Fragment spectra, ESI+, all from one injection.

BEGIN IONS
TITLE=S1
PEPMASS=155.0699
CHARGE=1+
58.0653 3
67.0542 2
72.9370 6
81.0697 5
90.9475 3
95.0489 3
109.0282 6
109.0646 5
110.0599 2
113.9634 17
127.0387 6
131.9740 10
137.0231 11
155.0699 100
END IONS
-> C8H11O3+; most likely C8H10O3 as [M+H]+. No structure assigned. RT = 2.7 min

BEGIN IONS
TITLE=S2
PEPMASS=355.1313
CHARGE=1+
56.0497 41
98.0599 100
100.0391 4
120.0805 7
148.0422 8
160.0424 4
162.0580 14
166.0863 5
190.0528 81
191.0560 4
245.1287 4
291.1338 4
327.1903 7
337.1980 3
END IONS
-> C16H23N2O5S+; most likely C16H22N2O5S as [M+H]+. No structure assigned. RT = 2.7 min.
Fragment ions: 291.1338: C15H19N2O4+ loss of CH4OS; 190.0528: C7H12NO3S+ loss of C9H11NO2; 166.0863: C9H12NO2+ loss of C7H11NO3S; 162.0580: C6H12NO2S+ loss of C10H11NO3; 148.0422: C5H10NO2S+; 120.0805: C8H10N+; 100.0391: C4H6NO2+; 98.0599: C5H8NO+; 56.0497: C3H6N+
Ranked candidates for C16H22N2O5S [M+H]+: CC(=O)NC(CCS(C)=O)C(=O)NC(Cc1ccccc1)C(=O)O (in silico) 11%; none of these 89%

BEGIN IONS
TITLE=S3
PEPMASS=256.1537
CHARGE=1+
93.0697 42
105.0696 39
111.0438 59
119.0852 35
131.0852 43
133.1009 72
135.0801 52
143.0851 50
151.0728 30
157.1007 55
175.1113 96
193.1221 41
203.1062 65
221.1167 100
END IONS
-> Ion formula probably C13H22NO4+. RT = 3.1 min.
Fragment ions: 221.1167: C13H17O3+ loss of H2O + NH3; 203.1062: C13H15O2+ loss of 2 H2O + NH3; 193.1221: C12H17O2+ loss of CH5NO2; 175.1113: C12H15O+ loss of CH7NO3; 157.1007: C12H13+ loss of CH9NO4; 143.0851: C11H11+ loss of C2H11NO4; 135.0801: C9H11O+ loss of C4H11NO3; 133.1009: C10H13+ loss of C3H9NO4; 131.0852: C10H11+ loss of C3H11NO4; 119.0852: C9H11+ loss of C4H11NO4; 111.0438: C6H7O2+ loss of C7H15NO2; 105.0696: C8H9+ loss of C5H13NO4; 93.0697: C7H9+ loss of C6H13NO4

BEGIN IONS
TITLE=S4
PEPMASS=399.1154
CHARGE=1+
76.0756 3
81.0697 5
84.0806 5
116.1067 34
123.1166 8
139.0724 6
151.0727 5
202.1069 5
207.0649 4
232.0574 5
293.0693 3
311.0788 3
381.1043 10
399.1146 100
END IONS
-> Neutral losses: H2O to 381.1043. Fragments with one fitting formula: 123.1166 C9H15+, 116.1067 C6H14NO+, 84.0806 C5H10N+, 81.0697 C6H9+, 76.0756 C3H10NO+. Tentative formulas, best first: C18H20N2NaO7+, score 0.38. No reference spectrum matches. RT = 3.0 min

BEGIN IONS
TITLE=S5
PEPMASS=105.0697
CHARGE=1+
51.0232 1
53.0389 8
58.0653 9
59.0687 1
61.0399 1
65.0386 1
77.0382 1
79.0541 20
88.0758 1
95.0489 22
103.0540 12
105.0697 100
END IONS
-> The ion is C8H9+. RT = 2.9 min

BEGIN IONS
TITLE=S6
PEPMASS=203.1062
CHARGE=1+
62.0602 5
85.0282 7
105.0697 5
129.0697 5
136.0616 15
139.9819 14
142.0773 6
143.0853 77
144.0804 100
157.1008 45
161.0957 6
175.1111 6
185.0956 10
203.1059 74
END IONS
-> The ion is C13H15O2+. RT = 2.6 min

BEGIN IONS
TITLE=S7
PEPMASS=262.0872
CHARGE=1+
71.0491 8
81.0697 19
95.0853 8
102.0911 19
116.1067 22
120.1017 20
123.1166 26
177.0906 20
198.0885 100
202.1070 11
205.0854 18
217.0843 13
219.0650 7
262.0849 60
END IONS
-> Fragments with one fitting formula: 120.1017 C5H14NO2+, 116.1067 C6H14NO+, 102.0911 C5H12NO+, 95.0853 C7H11+, 81.0697 C6H9+, 71.0491 C4H7O+. No confident formula. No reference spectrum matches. RT = 3.0 min

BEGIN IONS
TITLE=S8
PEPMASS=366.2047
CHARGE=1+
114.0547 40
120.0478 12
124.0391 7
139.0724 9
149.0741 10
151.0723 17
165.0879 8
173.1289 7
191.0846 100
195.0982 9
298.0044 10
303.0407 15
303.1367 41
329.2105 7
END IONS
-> Fragments with one fitting formula: 124.0391 C6H6NO2+, 114.0547 C5H8NO2+. Tentative formulas, best first: C23H28NO3+, score 0.17. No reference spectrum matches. RT = 2.7 min

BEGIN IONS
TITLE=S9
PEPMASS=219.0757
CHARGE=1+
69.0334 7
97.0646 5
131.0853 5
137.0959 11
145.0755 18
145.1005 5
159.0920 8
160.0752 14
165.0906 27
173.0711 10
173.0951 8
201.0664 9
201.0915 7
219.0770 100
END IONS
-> Ion formula probably C11H11N2O3+. RT = 2.9 min

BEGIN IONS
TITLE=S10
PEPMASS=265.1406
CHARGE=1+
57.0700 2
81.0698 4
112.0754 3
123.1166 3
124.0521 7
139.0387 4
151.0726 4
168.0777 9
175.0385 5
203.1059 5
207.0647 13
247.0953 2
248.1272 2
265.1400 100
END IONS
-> Fragments with one fitting formula: 123.1166 C9H15+, 112.0754 C6H10NO+, 81.0698 C6H9+, 57.0700 C4H9+. No confident formula. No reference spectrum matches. RT = 3.1 min

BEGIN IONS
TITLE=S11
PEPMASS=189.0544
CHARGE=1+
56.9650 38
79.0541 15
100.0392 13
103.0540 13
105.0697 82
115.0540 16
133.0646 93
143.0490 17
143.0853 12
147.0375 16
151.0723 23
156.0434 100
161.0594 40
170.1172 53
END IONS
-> The ion is C11H9O3+. RT = 3.1 min

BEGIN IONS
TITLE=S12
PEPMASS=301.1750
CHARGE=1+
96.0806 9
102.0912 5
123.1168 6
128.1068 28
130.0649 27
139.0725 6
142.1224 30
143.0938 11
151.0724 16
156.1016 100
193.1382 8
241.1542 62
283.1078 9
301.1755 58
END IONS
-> Neutral losses: C2H4O2 to 241.1542. Tentative formulas, best first: C14H25N2O5+, score 0.89. Top candidate: [M+H]+ of C14H24N2O5. Assuming C14H25N2O5+: peaks explained: 241.1542 C12H21N2O3+, 156.1016 C8H14NO2+, 142.1224 C8H16NO+, 130.0649 C9H8N+, 128.1068 C7H14NO+, 123.1168 C9H15+, 102.0912 C5H12NO+, 96.0806 C6H10N+. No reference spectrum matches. RT = 2.7 min

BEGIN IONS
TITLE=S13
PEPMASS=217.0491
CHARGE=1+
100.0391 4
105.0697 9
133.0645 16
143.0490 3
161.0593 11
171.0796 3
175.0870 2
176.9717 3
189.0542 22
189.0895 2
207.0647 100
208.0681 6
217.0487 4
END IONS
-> The ion is C12H9O4+. Some main peaks are unassigned, so the spectrum may be mixed. RT = 3.1 min

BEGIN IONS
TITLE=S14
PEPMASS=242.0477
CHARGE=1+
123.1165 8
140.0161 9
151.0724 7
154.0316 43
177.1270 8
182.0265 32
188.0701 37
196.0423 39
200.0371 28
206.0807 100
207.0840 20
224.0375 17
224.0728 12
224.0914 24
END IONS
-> The ion is C10H12NO4S+. Some main peaks are unassigned, so the spectrum may be mixed. RT = 2.8 min

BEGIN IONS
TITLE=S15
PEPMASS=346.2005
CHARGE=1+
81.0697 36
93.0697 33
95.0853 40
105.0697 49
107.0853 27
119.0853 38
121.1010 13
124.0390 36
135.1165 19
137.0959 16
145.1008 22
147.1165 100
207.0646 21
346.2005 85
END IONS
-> Ion formula probably C20H28NO4+. RT = 3.1 min.
Fragment ions: 346.2005: C20H28NO4+ (precursor); 207.0646: C11H11O4+ loss of C9H17N; 147.1165: C11H15+ loss of C9H13NO4; 145.1008: C11H13+; 137.0959: C9H13O+; 135.1165: C10H15+; 124.0390: C6H6NO2+; 119.0853: C9H11+; 107.0853: C8H11+; 105.0697: C8H9+; 95.0853: C7H11+; 93.0697: C7H9+; 81.0697: C6H9+

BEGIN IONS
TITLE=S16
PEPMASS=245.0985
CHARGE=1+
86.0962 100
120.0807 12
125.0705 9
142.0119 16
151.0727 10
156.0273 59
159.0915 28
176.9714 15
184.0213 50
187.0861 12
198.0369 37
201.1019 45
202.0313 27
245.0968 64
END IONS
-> Fragments with one fitting formula: 125.0705 C6H9N2O+. No confident formula. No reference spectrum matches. RT = 2.7 min

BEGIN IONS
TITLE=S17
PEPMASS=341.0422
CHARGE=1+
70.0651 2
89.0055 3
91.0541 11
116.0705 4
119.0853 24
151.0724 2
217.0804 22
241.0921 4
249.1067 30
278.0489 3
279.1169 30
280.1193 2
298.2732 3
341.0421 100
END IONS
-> Fragments with one fitting formula: 119.0853 C9H11+, 116.0705 C5H10NO2+, 91.0541 C7H7+, 70.0651 C4H8N+. No confident formula. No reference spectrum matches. RT = 3.0 min

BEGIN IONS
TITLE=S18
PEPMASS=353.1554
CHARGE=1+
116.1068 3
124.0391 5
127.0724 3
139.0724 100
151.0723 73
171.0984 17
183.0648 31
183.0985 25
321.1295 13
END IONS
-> Ion formula probably C14H21N6O5+. RT = 2.8 min.
Fragment ions: 321.1295: C13H17N6O4+ loss of CH4O; 183.0985: C6H11N6O+ loss of C8H10O4; 183.0648: C9H11O4+ loss of C5H10N6O; 124.0391: C6H6NO2+

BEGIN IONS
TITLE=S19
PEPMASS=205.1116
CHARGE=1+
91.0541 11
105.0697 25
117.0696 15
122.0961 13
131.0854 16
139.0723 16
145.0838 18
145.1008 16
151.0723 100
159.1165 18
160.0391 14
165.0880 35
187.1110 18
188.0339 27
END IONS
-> Fragments with one fitting formula: 131.0854 C10H11+. No confident formula. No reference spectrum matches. RT = 2.9 min

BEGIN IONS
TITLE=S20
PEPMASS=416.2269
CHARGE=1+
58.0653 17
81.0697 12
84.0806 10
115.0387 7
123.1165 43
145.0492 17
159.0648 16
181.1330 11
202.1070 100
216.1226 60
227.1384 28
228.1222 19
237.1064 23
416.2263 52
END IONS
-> C20H34NO8+; most likely C20H33NO8 as [M+H]+. No structure assigned. RT = 2.9 min.
Fragment ions: 416.2263: C20H34NO8+ (precursor); 228.1222: C11H18NO4+ loss of C9H16O4; 216.1226: C10H18NO4+; 202.1070: C9H16NO4+; 159.0648: C7H11O4+; 145.0492: C6H9O4+; 123.1165: C9H15+; 115.0387: C5H7O3+; 84.0806: C5H10N+; 81.0697: C6H9+; 58.0653: C3H8N+
Ranked candidates for C20H33NO8 [M+H]+: COC(=O)CCC(=O)OC1CC(C)(C)N(CCOC(=O)CCC(=O)O)C(C)(C)C1 (in silico) 21%; none of these 79%

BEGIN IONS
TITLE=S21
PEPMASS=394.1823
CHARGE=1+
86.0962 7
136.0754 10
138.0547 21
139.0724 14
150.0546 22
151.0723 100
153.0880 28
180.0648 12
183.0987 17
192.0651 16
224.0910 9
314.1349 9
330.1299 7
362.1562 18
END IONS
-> Neutral losses: CH4O to 362.1562. Fragments with one fitting formula: 138.0547 C7H8NO2+, 136.0754 C8H10NO+, 86.0962 C5H12N+. Tentative formulas, best first: C18H29NNaO7+, score 0.16. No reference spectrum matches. RT = 2.9 min

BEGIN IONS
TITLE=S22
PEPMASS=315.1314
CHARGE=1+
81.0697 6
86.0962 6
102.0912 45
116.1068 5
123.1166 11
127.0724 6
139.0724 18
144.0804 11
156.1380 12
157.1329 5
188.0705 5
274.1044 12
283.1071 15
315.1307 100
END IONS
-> Fragments with one fitting formula: 157.1329 C8H17N2O+, 156.1380 C9H18NO+, 144.0804 C10H10N+, 123.1166 C9H15+, 116.1068 C6H14NO+, 102.0912 C5H12NO+, 86.0962 C5H12N+, 81.0697 C6H9+. No confident formula. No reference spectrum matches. RT = 2.9 min

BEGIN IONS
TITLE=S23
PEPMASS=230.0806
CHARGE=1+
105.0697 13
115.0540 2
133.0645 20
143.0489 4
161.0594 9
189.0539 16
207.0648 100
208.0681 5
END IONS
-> The ion is C13H12NO3+. Another ion of the same compound would help confirm this. Some main peaks are unassigned, so the spectrum may be mixed. RT = 3.1 min

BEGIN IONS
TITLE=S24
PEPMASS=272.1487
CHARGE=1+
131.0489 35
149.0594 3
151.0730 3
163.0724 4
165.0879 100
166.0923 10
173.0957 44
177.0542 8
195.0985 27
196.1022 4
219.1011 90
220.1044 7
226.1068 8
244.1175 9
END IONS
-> C13H22NO5+; most likely C13H18O5 as [M+NH4]+. No structure assigned. RT = 3.0 min.
Fragment ions: 244.1175: C11H18NO5+ loss of C2H4; 226.1068: C11H16NO4+ loss of C2H6O; 219.1011: C13H15O3+ loss of 2 H2O + NH3; 177.0542: C10H9O3+ loss of C3H13NO2; 173.0957: C12H13O+ loss of CH9NO4; 131.0489: C9H7O+ loss of C4H15NO4
Ranked candidates for C13H18O5 [M+NH4]+: Stachyline E, CC(C)(O)C(O)COc1ccc(CC(=O)O)cc1 19%; none of these 81%

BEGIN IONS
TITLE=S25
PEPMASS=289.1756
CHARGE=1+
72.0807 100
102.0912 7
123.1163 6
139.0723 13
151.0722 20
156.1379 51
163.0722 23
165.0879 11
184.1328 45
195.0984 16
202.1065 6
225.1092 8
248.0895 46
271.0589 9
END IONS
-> Fragments with one fitting formula: 156.1379 C9H18NO+, 123.1163 C9H15+, 102.0912 C5H12NO+, 72.0807 C4H10N+. No confident formula. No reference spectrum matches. RT = 2.9 min

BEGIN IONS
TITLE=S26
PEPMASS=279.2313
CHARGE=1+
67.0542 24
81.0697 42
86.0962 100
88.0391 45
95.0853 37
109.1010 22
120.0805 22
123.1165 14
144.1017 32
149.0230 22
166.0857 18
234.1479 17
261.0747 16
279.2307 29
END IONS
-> Fragments with one fitting formula: 123.1165 C9H15+, 109.1010 C8H13+, 95.0853 C7H11+, 86.0962 C5H12N+, 81.0697 C6H9+, 67.0542 C5H7+. No confident formula. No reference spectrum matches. RT = 2.9 min

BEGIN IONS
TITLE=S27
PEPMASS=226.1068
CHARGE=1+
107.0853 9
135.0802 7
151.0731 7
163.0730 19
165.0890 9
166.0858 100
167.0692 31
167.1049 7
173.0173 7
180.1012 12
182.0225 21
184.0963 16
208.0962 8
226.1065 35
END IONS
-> C11H16NO4+; most likely C11H15NO4 as [M+H]+. No structure assigned. RT = 3.0 min.
Fragment ions: 226.1065: C11H16NO4+ (precursor); 208.0962: C11H14NO3+ loss of H2O; 184.0963: C9H14NO3+ loss of C2H2O; 180.1012: C10H14NO2+ loss of CH2O2; 167.0692: C9H11O3+ loss of C2H5NO; 166.0858: C9H12NO2+ loss of C2H4O2; 135.0802: C9H11O+ loss of C2H5NO3; 107.0853: C8H11+ loss of C3H5NO4

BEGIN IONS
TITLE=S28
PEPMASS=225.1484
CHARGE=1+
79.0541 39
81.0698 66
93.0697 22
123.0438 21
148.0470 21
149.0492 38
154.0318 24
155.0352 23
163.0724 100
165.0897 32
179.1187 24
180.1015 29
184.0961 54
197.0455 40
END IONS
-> The ion is C13H21O3+. This scan alone may not settle the call. RT = 2.7 min

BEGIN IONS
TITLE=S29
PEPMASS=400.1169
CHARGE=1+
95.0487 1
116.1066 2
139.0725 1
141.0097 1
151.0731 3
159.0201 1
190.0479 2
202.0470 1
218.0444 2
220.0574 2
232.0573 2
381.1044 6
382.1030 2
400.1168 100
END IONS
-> Fragments with one fitting formula: 116.1066 C6H14NO+, 95.0487 C6H7O+. No confident formula. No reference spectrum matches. RT = 3.0 min

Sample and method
Organism: Alternaria
Acquired on: Q Exactive
Sample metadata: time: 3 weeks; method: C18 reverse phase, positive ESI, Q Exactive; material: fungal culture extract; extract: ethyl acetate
Title: Chemical and Genetic Fungal Diversity
MassIVE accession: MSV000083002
